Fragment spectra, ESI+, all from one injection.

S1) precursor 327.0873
strong (>30%): 263.071 [C17H11O3+ loss of CH2O2 + H2O]
medium (5-30%): 123.043 147.044 [C9H7O2+] 219.085 235.075 [C16H11O2+ loss of C2H4O4] 253.084 264.074 281.082 [C17H13O4+ loss of CH2O2] 309.080
weak (<5%): 91.057 107.049 130.085 133.100 144.056 150.056 162.090 173.061 [C11H9O2+] 193.078 195.086 207.083 209.095 209.155 211.077 220.093 225.005 236.083 237.096 247.078 254.119 265.084 282.082 290.146 291.060 292.068 308.225 325.168
ID: Likely formula C18H14O6 ([M+H]+, ion C18H15O6+). This scan alone may not settle the call. Confidence 0.73. Eluted at 179 s.

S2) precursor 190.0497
strong (>30%): 116.050 [C8H6N+ loss of C2H2O3] 144.044 [C9H6NO+ loss of CH2O2] 162.055 [C9H8NO2+ loss of CO]
medium (5-30%): 89.038 163.058
weak (<5%): 118.057 145.048
ID: [M+H]+ of C10H7NO3, probably Kynurenic acid, O=C(O)c1cc(=O)c2ccccc2[nH]1. Class: Quinolines and derivatives. Confidence 0.71. Eluted at 98 s.
Ranked candidates for C10H7NO3 [M+H]+: Kynurenic acid, O=C(O)c1cc(=O)c2ccccc2[nH]1 (0.71) | 8-hydroxy-2-quinolinecarboxylic acid, O=C(O)c1ccc2cccc(O)c2n1 (0.05) | something else (0.24)

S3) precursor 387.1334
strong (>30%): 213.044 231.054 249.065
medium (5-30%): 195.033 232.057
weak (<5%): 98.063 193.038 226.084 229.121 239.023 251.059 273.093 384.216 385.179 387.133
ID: Formula candidates: C15H23N4O6S+ 0.14. Eluted at 186 s.

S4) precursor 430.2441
strong (>30%): 159.066 [C7H11O4+] 216.123 [C10H18NO4+]
medium (5-30%): 115.040 [C5H7O3+] 123.118 217.125 430.247 [C21H36NO8+ precursor]
weak (<5%): 81.070 84.080 99.044 102.092 [C5H12NO+] 116.044 124.121 126.057 157.082 160.070 176.091 [C7H14NO4+] 177.054 217.092 218.130 242.137 267.154 275.126 298.204 354.052 403.080 427.228 428.260
ID: [M+H]+ of C21H35NO8, probably COC(=O)CCC(=O)OCCN1C(C)(C)CC(OC(=O)CCC(=O)OC)CC1(C)C. Class: Carboxylic acids and derivatives. Confidence 0.78. Eluted at 208 s.
Ranked candidates for C21H35NO8 [M+H]+: COC(=O)CCC(=O)OCCN1C(C)(C)CC(OC(=O)CCC(=O)OC)CC1(C)C (0.78) | something else (0.22)

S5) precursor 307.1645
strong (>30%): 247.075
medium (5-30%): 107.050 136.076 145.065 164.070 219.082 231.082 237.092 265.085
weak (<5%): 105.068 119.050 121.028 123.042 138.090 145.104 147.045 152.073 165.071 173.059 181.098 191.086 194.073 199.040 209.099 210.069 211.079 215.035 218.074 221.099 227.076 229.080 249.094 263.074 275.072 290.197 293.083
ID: The ion is C16H23N2O4+. This scan alone may not settle the call. Some main peaks are unassigned, so the spectrum may be mixed. Eluted at 211 s.

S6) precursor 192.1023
strong (>30%): 134.059 [C8H8NO+ loss of C3H6O] 150.092 [C9H12NO+ loss of C2H2O] 192.103 [C11H14NO2+ precursor]
medium (5-30%): 106.065 [C7H8N+ loss of C4H6O2] 107.050 [C7H7O+ loss of C4H7NO] 107.074 [C7H9N+•] 108.081 [C7H10N+ loss of C4H4O2] 122.061 132.082 135.043 146.060 [C9H8NO+ loss of C2H6O] 149.084 [C9H11NO+•] 181.074
weak (<5%): 93.055 109.081 125.037 128.060 139.065 151.094 160.056 164.072 174.093 [C11H12NO+ loss of H2O] 182.077
ID: The ion is C11H14NO2+. This scan alone may not settle the call. Confidence 0.98. Eluted at 159 s.

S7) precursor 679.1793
strong (>30%): 351.085 353.101
medium (5-30%): 295.094 [C16H16NaO4+] 349.070 350.069 352.084 369.096 373.055
weak (<5%): 149.062 175.079 249.086 271.095 [C14H16NaO4+] 311.090 312.094 313.082 347.085 347.181 351.022 354.099 382.158 385.065 411.189 414.121
ID: Tentative composition C36H32NaO12+. Confidence 0.58. Eluted at 212 s.

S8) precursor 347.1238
strong (>30%): 255.076 [C14H11N2O3+ loss of C3H8O3] 255.115 283.108 [C16H15N2O3+ loss of CH2O2 + H2O] 311.103 [C17H15N2O4+ loss of 2 H2O] 329.112 [C17H17N2O5+ loss of H2O]
medium (5-30%): 136.062 148.074 178.048 187.052 201.066 [C11H9N2O2+] 204.064 211.079 213.069 213.101 [C13H13N2O+] 225.095 227.082 [C13H11N2O2+] 227.124 231.076 232.086 241.095 [C11H15NO5+•] 251.077 253.085 265.097 [C16H13N2O2+ loss of CH6O4] 267.079 269.093 [C15H13N2O3+ loss of C2H6O3] 270.093 273.084 284.109 287.103 [C15H15N2O4+ loss of C2H4O2] 293.092 [C17H13N2O3+ loss of 3 H2O] 301.115 302.117 312.107 330.115 331.125 347.127 [C17H19N2O6+ precursor]
ID: Likely formula C17H18N2O6 ([M+H]+, ion C17H19N2O6+). Confidence 0.86. Eluted at 210 s.
Ranked candidates for C17H18N2O6 [M+H]+: O=Cc1cc(CCC(=O)O)c(Cc2[nH]c(C=O)cc2CCC(=O)O)[nH]1 (0.20) | something else (0.80)

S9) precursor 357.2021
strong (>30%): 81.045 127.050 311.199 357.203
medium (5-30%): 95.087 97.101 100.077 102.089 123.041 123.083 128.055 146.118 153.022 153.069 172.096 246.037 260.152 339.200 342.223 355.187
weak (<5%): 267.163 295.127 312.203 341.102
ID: Small ions: 146.118 C7H16NO2+, 127.050 C5H7N2O2+, 97.101 C7H13+, 81.045 C4H5N2+. Eluted at 174 s.

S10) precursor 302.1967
strong (>30%): 102.092 [C5H12NO+] 123.117 [C9H15+]
medium (5-30%): 81.071 84.081 [C5H10N+] 101.023 [C4H5O3+] 103.094 128.107 [C7H14NO+] 302.196 [C15H28NO5+ precursor]
weak (<5%): 79.057 82.074 95.086 104.098 124.123 136.081 184.095 184.167 200.101 242.141
ID: [M+H]+ of C15H27NO5; best candidate, uncertain: CC1(C)CC(OC(=O)CCC(=O)O)CC(C)(C)N1CCO. Confidence 0.65. Eluted at 65 s.
Ranked candidates for C15H27NO5 [M+H]+: CC1(C)CC(OC(=O)CCC(=O)O)CC(C)(C)N1CCO (0.65) | CC1(C)CC(O)CC(C)(C)N1CCOC(=O)CCC(=O)O (0.05) | CCON1C(C)(C)CC(OC(=O)CCC(=O)O)CC1(C)C (0.04) | CC(O)N1C(C)(C)CC(OC(=O)CCC(=O)O)CC1(C)C (0.03) | something else (0.23)

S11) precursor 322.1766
strong (>30%): 146.093 [C5H12N3O2+] 164.070 [C9H10NO2+]
medium (5-30%): 83.089 86.061 87.045 95.086 [C7H11+] 111.056 [C5H7N2O+] 123.082 128.082 [C5H10N3O+] 133.066 [C9H9O+] 136.077 [C8H10NO+] 147.097 149.093 [C5H13N2O3+] 177.091 [C11H13O2+] 182.080 253.107 274.156 [C15H20N3O2+ loss of CH4O2] 304.211 320.186 322.176 [C16H24N3O4+ precursor]
weak (<5%): 88.043 104.068 121.098 [C4H13N2O2+] 126.090 129.067 174.132 176.145 211.074 220.138 221.094 239.010 256.073 265.102 285.115 286.175 299.112
ID: Tentative composition C16H24N3O4+. Confidence 0.73. Eluted at 210 s.

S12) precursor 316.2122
strong (>30%): 84.082 112.076 [C6H10NO+] 130.087 [C6H12NO2+]
medium (5-30%): 83.049 [C5H7O+] 85.085 101.060 [C5H9O2+] 102.093 113.080 123.045 123.116 [C9H15+] 126.090 132.082 [C9H10N+] 145.049 [C6H9O4+] 153.066 159.092 163.041 163.112 [C11H15O+] 165.070 [C13H9+] 170.061 177.056 181.073 207.080 209.071 213.039 227.069 241.093 247.083 252.194 255.068 256.065 257.044 280.191 [C16H26NO3+ loss of 2 H2O] 287.048 298.204 300.216 316.211 [C16H30NO5+ precursor]
ID: Tentative composition C16H30NO5+. This scan alone may not settle the call. Confidence 0.79. Eluted at 194 s.

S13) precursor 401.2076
strong (>30%): 267.102 [C17H15O3+] 295.095 338.175 [C21H24NO3+ loss of CH5NO2] 384.182 [C22H26NO5+ loss of NH3] 401.209
medium (5-30%): 72.082 84.082 [C5H10N+] 107.051 110.069 120.081 [C8H10N+] 149.060 [C9H9O2+] 161.062 175.077 188.127 221.097 [C16H13O+] 225.091 [C15H13O2+] 249.090 266.119 [C17H16NO2+] 268.108 269.080 [C16H13O4+] 269.121 277.085 294.109 296.098 339.178 340.188 355.202 [C21H27N2O3+ loss of CH2O2] 356.204 357.214 365.190 366.167 383.197 [C22H27N2O4+ loss of H2O] 385.183
weak (<5%): 197.095 250.094 251.106 [C17H15O2+]
ID: Tentative composition C22H29N2O5+. Confidence 0.59. Eluted at 190 s.

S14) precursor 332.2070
strong (>30%): 272.185 [C14H26NO4+ loss of C2H4O2]
medium (5-30%): 101.061 [C5H9O2+] 109.103 112.076 [C6H10NO+] 123.044 133.102 [C10H13+] 137.096 [C9H13O+] 154.123 [C9H16NO+] 172.134 [C9H18NO2+] 213.043 236.165 [C14H22NO2+ loss of C2H8O4] 273.190 330.221 332.207 [C16H30NO6+ precursor]
weak (<5%): 83.051 91.055 100.077 107.048 118.085 119.049 119.086 138.095 149.062 151.109 173.060 173.137 183.082 195.030 223.072 226.181 242.075 247.072 248.081 249.070 269.085 312.217
ID: Likely formula C16H29NO6 ([M+H]+, ion C16H30NO6+). Confidence 0.76. Eluted at 186 s.

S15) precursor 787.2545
strong (>30%): 657.229 658.232 787.255 [C31H44N6O16P+ precursor]
medium (5-30%): 445.215 577.262 639.221 659.235
weak (<5%): 431.156 507.175 578.276 [C27H41N5O7P+]
ID: Tentative composition C31H44N6O16P+. Class: Organooxygen compounds. Confidence 0.86. Eluted at 161 s.
Ranked candidates for C31H44N6O16P [M]+: CC1Nc2nc(N)[nH]c(=O)c2[N+]2=CN(c3ccc(CC(O)C(O)C(O)COC4OC(COP(=O)(O)OC(CCC(=O)O)C(=O)O)C(O)C4O)cc3)C(C)C12 (0.30) | something else (0.70)

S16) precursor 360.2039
strong (>30%): 128.071 [C6H10NO2+]
medium (5-30%): 86.097 [C5H12N+] 100.076 [C5H10NO+] 101.061 [C5H9O2+] 126.092 [C7H12NO+] 129.076 156.065 [C7H10NO3+] 174.077 [C7H12NO4+] 201.124 342.230
weak (<5%): 81.072 125.099 131.003 134.063 135.082 137.081 138.056 141.104 144.104 145.099 147.048 156.104 200.143 213.084 213.127 236.161 237.097 238.182 278.174 284.186 293.045 300.178 302.196 324.219 360.199 [C17H30NO7+ precursor]
ID: Likely formula C17H29NO7 ([M+H]+, ion C17H30NO7+). Confidence 0.86. Eluted at 189 s.

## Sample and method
Organism or sample type: Rhinoceros unicornis
Mass spectrometer: maXis
Study design: Fecal extracts from rhinoceros were analysed by LC-MS/MS before and after fecal microbiota transplant (FMT).
Method: maXis C18 UHPLC positive
Extract: methanol
Material: feces
Project: SD Zoo - Rhino FMT - Maxis
Accession: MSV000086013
